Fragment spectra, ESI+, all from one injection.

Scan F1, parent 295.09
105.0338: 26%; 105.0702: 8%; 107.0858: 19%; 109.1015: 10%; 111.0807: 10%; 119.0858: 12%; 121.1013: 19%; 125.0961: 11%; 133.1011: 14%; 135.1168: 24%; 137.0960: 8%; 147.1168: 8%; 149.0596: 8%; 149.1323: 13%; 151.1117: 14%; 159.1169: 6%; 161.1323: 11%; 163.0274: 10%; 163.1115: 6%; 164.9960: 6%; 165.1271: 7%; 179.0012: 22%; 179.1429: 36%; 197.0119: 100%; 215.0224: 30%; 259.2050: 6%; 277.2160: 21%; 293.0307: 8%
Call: Fragments with one fitting formula: 111.0807 C7H11O+, 105.0702 C8H9+. It comes off at 327 s.

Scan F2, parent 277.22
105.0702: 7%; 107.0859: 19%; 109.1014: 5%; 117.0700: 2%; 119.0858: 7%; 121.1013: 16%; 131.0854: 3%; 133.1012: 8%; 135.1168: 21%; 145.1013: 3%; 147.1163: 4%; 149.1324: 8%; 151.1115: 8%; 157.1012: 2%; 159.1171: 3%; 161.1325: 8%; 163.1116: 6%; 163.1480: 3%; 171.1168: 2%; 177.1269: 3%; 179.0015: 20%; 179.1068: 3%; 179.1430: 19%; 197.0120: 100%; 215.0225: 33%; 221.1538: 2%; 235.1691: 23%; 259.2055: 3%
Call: No annotation. It comes off at 327 s.

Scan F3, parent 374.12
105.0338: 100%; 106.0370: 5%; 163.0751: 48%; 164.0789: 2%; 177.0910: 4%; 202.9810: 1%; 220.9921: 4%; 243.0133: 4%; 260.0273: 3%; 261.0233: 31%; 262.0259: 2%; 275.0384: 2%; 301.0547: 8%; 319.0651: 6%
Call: Unassigned. It comes off at 329 s.

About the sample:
Listed for the study as a whole: Homo sapiens, Felis catus
Instrument: qExactive
Extract: 70% methanol swab extract
Method: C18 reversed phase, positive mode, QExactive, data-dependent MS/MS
Study: Fermentation Festival Samples GNPS
